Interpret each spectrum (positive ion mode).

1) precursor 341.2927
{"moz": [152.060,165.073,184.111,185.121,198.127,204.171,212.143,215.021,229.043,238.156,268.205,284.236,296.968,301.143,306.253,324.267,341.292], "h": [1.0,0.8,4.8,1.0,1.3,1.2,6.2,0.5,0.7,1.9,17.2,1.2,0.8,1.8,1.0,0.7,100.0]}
Ranked ion formulas (unconfirmed): C23H37N2+ (49% of fragment height). The first would be C23H36N2 as [M+H]+. Assuming C23H37N2+: main product ions: 284.236 C20H30N+, 268.205 C19H26N+, 212.143 C15H18N+, 198.127 C14H16N+. tR 1.1 min.

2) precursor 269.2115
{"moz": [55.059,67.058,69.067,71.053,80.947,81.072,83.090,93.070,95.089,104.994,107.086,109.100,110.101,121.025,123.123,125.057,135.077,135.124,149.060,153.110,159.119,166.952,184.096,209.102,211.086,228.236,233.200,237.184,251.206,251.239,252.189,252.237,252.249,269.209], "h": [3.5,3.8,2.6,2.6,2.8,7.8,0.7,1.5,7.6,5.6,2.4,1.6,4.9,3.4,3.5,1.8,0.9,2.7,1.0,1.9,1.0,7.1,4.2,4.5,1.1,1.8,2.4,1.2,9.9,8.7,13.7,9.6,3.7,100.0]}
Small ions: 107.086 C8H11+, 93.070 C7H9+. tR 1.3 min.

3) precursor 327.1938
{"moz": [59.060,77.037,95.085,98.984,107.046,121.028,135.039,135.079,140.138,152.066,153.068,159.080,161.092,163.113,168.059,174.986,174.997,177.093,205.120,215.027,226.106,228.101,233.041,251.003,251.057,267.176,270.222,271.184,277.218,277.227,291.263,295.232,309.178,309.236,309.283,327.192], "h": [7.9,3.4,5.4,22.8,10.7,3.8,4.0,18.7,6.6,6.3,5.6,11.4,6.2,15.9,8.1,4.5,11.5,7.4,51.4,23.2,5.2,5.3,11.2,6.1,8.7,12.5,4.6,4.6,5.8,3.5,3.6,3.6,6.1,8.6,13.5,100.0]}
Best ion formula, uncertain: C21H27O3+. This scan alone may not settle the call. tR 1.4 min.

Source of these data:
Organism: Mus musculus
Study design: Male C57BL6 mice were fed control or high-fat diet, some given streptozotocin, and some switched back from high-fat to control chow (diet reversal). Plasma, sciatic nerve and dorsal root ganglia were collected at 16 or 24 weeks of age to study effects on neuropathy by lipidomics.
Treatment: control diet
Strain: C57BL/6
Material: dorsal root ganglia
Time: 24 weeks of age
Project: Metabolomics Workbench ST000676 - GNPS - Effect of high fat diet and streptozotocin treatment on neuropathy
